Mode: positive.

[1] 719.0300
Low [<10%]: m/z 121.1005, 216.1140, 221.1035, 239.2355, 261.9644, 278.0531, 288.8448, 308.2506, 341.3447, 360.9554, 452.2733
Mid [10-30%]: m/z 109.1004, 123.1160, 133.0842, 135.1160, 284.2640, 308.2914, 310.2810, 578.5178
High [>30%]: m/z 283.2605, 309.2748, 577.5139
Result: By mass alone: 135.1160 C10H15+, 123.1160 C9H15+, 121.1005 C9H13+, 109.1004 C8H13+. RT 19.3 min.

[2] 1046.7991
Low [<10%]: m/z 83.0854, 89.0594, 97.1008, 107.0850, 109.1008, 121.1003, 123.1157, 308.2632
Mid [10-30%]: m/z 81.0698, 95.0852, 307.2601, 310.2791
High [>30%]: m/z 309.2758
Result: By mass alone: 109.1008 C8H13+, 95.0852 C7H11+, 83.0854 C6H11+, 81.0698 C6H9+. RT 19.2 min.

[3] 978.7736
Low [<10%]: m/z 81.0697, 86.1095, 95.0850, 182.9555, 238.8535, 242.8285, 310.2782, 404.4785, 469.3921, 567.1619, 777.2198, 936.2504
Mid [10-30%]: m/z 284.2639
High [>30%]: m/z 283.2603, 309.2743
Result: By mass alone: 95.0850 C7H11+, 81.0697 C6H9+. RT 19.2 min.

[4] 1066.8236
Low [<10%]: m/z 89.0596, 97.1005 [C7H13+], 109.1008 [C8H13+], 135.1166 [C10H15+], 160.0726, 193.1146, 283.2311, 305.0670, 517.7592, 676.9428, 864.0397
Mid [10-30%]: m/z 281.2453 [C18H33O2+], 284.2641, 310.2792
High [>30%]: m/z 283.2606 [C18H35O2+], 309.2755 [C20H37O2+]
Result: Likely formula C58H112O15 ([M+NH4]+, ion C58H116NO15+). Confidence 0.71. RT 19.8 min.
Possible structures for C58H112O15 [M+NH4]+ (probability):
  CCCCCCCCC=CCCCCCCCC(=O)OCCOCCOCCOCCOCCOCCOCCOCCOCCOCCOCCOCCOC(=O)CCCCCCCCCCCCCCC (in silico) 18%
  other 82%

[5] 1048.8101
Low [<10%]: m/z 83.0853 [C6H11+], 93.0697 [C7H9+], 97.1007 [C7H13+], 109.1006 [C8H13+], 121.1000, 308.2631
Mid [10-30%]: m/z 81.0698 [C6H9+], 95.0851 [C7H11+], 307.2598 [C20H35O2+], 310.2791
High [>30%]: m/z 309.2756 [C20H37O2+]
Result: Likely formula C58H110O14 ([M+NH4]+, ion C58H114NO14+). Confidence 0.88. RT 20.0 min.
Possible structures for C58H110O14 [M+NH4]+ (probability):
  CCCCCCCCC=CCCCCCCCC(=O)OCCOCCOCCOCCOCCOCCOCCOCCOCCOCCOCCOC(=O)CCCCCCCC=CCCCCCCCC (in silico) 20%
  other 80%

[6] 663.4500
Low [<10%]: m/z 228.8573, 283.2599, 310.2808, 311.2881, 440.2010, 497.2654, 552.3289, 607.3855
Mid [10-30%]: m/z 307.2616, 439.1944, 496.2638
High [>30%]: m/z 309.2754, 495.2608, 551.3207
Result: [M+H]+ of C42H63O4P; best candidate, uncertain: Tris(2,4-di-tert-butylphenyl)phosphate, CC(C)(C)c1ccc(OP(=O)(Oc2ccc(C(C)(C)C)cc2C(C)(C)C)Oc2ccc(C(C)(C)C)cc2C(C)(C)C)c(C(C)(C)C)c1. Much of the strong signal is not assigned to this ion. RT 20.4 min.

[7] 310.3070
Low [<10%]: m/z 57.0702 [C4H9+], 71.0856, 81.0696, 97.1005 [C7H13+], 156.1371 [C9H18NO+ loss of C11H22], 168.0742, 170.1539
Mid [10-30%]: m/z 59.0493 [C3H7O+], 69.0700 [C5H9+], 73.0284, 83.0855 [C6H11+], 101.0592, 101.0704, 114.0906 [C6H12NO+ loss of C14H28], 128.1054 [C7H14NO+ loss of C13H26], 142.1210 [C8H16NO+ loss of C12H24]
High [>30%]: m/z 72.0445 [C3H6NO+], 310.3072 [precursor]
Result: Probably FA 18:1 amide of dimethylamine, C20H39NO, as [M+H]+. Confidence 0.73. RT 20.1 min.

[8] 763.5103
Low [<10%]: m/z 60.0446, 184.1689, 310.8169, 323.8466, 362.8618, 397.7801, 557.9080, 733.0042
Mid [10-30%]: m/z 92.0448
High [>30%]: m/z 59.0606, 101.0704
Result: By mass alone: 101.0704 C4H9N2O+, 59.0606 C2H7N2+. RT 19.6 min.

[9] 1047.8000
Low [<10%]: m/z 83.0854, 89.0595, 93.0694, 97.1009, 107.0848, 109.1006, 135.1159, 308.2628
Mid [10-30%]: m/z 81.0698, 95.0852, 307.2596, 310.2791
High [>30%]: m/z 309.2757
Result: By mass alone: 109.1006 C8H13+, 95.0852 C7H11+, 83.0854 C6H11+, 81.0698 C6H9+. RT 20.1 min.

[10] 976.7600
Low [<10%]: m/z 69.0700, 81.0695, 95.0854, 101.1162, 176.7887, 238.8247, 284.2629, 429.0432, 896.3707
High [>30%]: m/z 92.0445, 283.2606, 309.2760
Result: By mass alone: 95.0854 C7H11+, 81.0695 C6H9+, 69.0700 C5H9+. RT 19.8 min.

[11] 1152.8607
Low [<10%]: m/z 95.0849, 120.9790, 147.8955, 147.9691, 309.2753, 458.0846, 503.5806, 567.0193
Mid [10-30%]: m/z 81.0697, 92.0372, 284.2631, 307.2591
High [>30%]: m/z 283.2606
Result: By mass alone: 95.0849 C7H11+, 81.0697 C6H9+. RT 20.1 min.

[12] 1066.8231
Low [<10%]: m/z 81.0699 [C6H9+], 95.0851 [C7H11+], 98.8512, 109.1007 [C8H13+], 111.1168 [C8H15+], 179.2195, 281.2434, 284.2636, 302.0674, 307.2600 [C20H35O2+], 351.8776, 445.0382, 460.2837 [C30H38NO3+], 489.3010 [C25H45O9+], 893.9722
Mid [10-30%]: m/z 310.2805
High [>30%]: m/z 283.2603 [C18H35O2+], 309.2758 [C20H37O2+]
Result: Likely formula C58H112O15 ([M+NH4]+, ion C58H116NO15+). Confidence 0.71. RT 20.4 min.
Possible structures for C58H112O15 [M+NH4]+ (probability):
  CCCCCCCCC=CCCCCCCCC(=O)OCCOCCOCCOCCOCCOCCOCCOCCOCCOCCOCCOCCOC(=O)CCCCCCCCCCCCCCC (in silico) 18%
  other 82%

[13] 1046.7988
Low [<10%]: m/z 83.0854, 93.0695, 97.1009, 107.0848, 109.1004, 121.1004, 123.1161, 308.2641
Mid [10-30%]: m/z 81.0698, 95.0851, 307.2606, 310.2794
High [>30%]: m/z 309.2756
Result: By mass alone: 109.1004 C8H13+, 97.1009 C7H13+, 95.0851 C7H11+, 83.0854 C6H11+, 81.0698 C6H9+. RT 19.6 min.

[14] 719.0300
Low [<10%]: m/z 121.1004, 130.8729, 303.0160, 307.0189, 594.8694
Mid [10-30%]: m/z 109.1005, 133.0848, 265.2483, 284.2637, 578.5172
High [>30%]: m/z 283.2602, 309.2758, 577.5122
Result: By mass alone: 121.1004 C9H13+, 109.1005 C8H13+. RT 19.9 min.

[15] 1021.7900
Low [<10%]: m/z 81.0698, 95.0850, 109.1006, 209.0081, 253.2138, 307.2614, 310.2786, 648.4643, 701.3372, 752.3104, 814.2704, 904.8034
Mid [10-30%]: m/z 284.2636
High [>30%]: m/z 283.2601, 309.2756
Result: By mass alone: 109.1006 C8H13+, 95.0850 C7H11+, 81.0698 C6H9+. RT 20.3 min.

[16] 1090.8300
Low [<10%]: m/z 83.0855 [C6H11+], 89.0594, 92.0442, 93.0696, 97.1008 [C7H13+], 109.1007 [C8H13+], 121.1004 [C9H13+]
Mid [10-30%]: m/z 81.0698 [C6H9+], 95.0852 [C7H11+], 307.2604 [C20H35O2+], 310.2787
High [>30%]: m/z 309.2758 [C20H37O2+]
Result: Ion formula probably C60H116NO15+. Confidence 0.61. RT 20.8 min.
Possible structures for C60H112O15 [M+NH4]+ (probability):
  CCCCCC=CCC=CCCCCCCCC(=O)OCCOCCOCCOCCOCCOCCOCCOCCOCCOCCOCCOCCOC(=O)CCCCCCCC=CCCCCCCCC (in silico) 12%
  other 88%

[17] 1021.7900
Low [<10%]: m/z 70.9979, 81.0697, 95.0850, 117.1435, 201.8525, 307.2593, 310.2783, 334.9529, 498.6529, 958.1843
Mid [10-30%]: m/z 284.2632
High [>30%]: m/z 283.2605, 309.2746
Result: By mass alone: 95.0850 C7H11+, 81.0697 C6H9+. RT 19.5 min.

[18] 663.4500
Low [<10%]: m/z 307.2606, 310.2801, 497.2668
Mid [10-30%]: m/z 309.2755, 439.1983 [C26H32O4P+], 551.3256 [C34H48O4P+ loss of C8H16], 552.3290
High [>30%]: m/z 495.2610 [C30H40O4P+ loss of C12H24], 496.2658
Result: Likely Tris(2,4-di-tert-butylphenyl)phosphate, CC(C)(C)c1ccc(OP(=O)(Oc2ccc(C(C)(C)C)cc2C(C)(C)C)Oc2ccc(C(C)(C)C)cc2C(C)(C)C)c(C(C)(C)C)c1 or a close isomer (C42H63O4P, [M+H]+). Likely class: Organic phosphoric acids and derivatives. Confidence 0.74. RT 19.4 min.
Possible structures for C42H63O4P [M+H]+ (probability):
  Tris(2,4-di-tert-butylphenyl)phosphate, CC(C)(C)c1ccc(OP(=O)(Oc2ccc(C(C)(C)C)cc2C(C)(C)C)Oc2ccc(C(C)(C)C)cc2C(C)(C)C)c(C(C)(C)C)c1 41%
  other 59%

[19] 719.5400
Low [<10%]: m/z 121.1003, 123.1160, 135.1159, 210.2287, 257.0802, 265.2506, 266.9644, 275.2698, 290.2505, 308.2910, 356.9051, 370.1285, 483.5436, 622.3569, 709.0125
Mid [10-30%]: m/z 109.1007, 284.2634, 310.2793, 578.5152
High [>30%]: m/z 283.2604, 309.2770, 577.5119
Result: By mass alone: 135.1159 C10H15+, 123.1160 C9H15+, 121.1003 C9H13+, 109.1007 C8H13+. RT 19.2 min.

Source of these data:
Organism or sample type: Theonella swinhoei
MS platform: Q Exactive
Study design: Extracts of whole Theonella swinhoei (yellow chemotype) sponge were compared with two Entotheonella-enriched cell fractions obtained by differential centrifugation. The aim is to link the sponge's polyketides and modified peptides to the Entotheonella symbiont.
Strain: yellow chemotype
Material: whole sponge
Project: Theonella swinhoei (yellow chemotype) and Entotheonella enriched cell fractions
